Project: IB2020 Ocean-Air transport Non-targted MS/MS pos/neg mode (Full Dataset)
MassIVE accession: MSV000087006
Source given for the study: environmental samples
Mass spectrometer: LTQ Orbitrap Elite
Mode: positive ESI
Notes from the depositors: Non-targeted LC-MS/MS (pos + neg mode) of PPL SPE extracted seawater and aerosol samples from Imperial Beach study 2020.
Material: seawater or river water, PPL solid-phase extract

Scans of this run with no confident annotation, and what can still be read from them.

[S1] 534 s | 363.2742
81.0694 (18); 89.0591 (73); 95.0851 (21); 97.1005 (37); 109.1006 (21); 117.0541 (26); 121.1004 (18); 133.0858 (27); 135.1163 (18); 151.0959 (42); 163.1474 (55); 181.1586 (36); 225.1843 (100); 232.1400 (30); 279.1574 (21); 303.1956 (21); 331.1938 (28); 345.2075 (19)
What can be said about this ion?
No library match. Candidate ion formulas, none certain: C19H39O6+, score 0.22. By mass alone: 163.1474 C12H19+, 151.0959 C6H15O4+, 135.1163 C10H15+, 133.0858 C6H13O3+, 121.1004 C9H13+, 117.0541 C5H9O3+, 109.1006 C8H13+, 97.1005 C7H13+, 95.0851 C7H11+, 89.0591 C4H9O2+, 81.0694 C6H9+.

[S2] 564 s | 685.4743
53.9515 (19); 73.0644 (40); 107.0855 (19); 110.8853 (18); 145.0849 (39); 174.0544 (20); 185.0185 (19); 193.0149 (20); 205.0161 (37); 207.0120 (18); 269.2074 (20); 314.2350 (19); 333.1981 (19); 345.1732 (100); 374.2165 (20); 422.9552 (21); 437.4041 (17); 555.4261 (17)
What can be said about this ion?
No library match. Formula: undetermined. By mass alone: 107.0855 C8H11+, 73.0644 C4H9O+.

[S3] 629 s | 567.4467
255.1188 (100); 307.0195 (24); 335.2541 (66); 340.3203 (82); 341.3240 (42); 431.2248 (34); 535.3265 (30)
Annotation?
Composition C30H63O9+; not identified further. This scan alone may not settle the call.

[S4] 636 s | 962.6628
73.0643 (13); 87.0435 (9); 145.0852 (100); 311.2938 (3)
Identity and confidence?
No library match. Formula: undetermined. By mass alone: 145.0852 C7H13O3+, 87.0435 C4H7O2+, 73.0643 C4H9O+.

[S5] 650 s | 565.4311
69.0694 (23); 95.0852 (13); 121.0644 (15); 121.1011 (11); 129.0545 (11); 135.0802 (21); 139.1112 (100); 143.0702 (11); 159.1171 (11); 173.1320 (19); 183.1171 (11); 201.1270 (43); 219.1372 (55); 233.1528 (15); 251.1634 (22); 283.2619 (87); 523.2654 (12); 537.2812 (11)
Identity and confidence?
Likely formula C30H60O9 ([M+H]+, ion C30H61O9+). This scan alone may not settle the call.
Candidates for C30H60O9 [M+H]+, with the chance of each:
32% CCCCCCCCCCCCCCCC(=O)OCCOCCOCCOCCOCCOCCOCCO
68% not listed
Annotated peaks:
69.0694: C5H9+
95.0852: C7H11+
121.0644: C8H9O+
121.1011: C9H13+
129.0545: C6H9O3+
135.0802: C9H11O+
139.1112: C9H15O+
143.0702: C7H11O3+
159.1171: C12H15+
173.1320: C13H17+
201.1270: C14H17O+
219.1372: C14H19O2+
233.1528: C15H21O2+
251.1634: C15H23O3+
283.2619: C18H35O2+

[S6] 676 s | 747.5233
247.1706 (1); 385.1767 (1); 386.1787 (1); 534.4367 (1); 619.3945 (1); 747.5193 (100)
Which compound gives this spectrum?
Best ion formula, uncertain: C38H76NaO12+. This ion alone may not settle the call.

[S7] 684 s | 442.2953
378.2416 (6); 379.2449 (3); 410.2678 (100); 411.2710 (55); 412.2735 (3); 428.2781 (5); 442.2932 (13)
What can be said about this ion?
Best ion formula, uncertain: C27H40NO4+.
Annotated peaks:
378.2416: C25H32NO2+ (loss of C2H8O2)
410.2678: C26H36NO3+ (loss of CH4O)
428.2781: C26H38NO4+ (loss of CH2)
442.2932: precursor

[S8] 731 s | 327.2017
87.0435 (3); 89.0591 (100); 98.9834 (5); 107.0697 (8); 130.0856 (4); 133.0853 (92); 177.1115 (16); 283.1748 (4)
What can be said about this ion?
[M+H]+ of C14H30O8; probably heptaethylene glycol, OCCOCCOCCOCCOCCOCCOCCO or a near isomer.
Candidates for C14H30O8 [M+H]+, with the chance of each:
43% heptaethylene glycol, OCCOCCOCCOCCOCCOCCOCCO
57% not listed
Annotated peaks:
89.0591: C4H9O2+
107.0697: C4H11O3+
133.0853: C6H13O3+ (loss of C8H18O5)
177.1115: C8H17O4+ (loss of C6H14O4)

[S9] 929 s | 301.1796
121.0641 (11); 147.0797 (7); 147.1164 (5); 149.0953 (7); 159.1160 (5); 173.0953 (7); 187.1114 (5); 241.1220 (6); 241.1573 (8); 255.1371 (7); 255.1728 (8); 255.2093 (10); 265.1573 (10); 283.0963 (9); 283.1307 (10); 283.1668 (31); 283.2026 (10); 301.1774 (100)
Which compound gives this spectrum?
Composition C19H25O3+; not identified further.
Candidates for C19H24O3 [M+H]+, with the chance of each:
11% CC12C=CC(=O)C=C1CCC1C2C(O)CC2(C)C(=O)CCC12
3% Testolactone, CC12CCC3C(CCC4=CC(=O)C=CC43C)C1CCC(=O)O2
86% not listed
Annotated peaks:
121.0641: C8H9O+ (loss of C11H16O2)
147.0797: C10H11O+ (loss of C9H14O2)
147.1164: C11H15+ (loss of C8H10O3)
149.0953: C10H13O+ (loss of C9H12O2)
159.1160: C12H15+ (loss of C7H10O3)
173.0953: C12H13O+ (loss of C7H12O2)
187.1114: C13H15O+ (loss of C6H10O2)
241.1220: C16H17O2+ (loss of C3H8O)
241.1573: C17H21O+ (loss of C2H4O2)
255.1371: C17H19O2+ (loss of C2H6O)
255.1728: C18H23O+ (loss of CH2O2)
265.1573: C19H21O+ (loss of 2 H2O)
301.1774: precursor
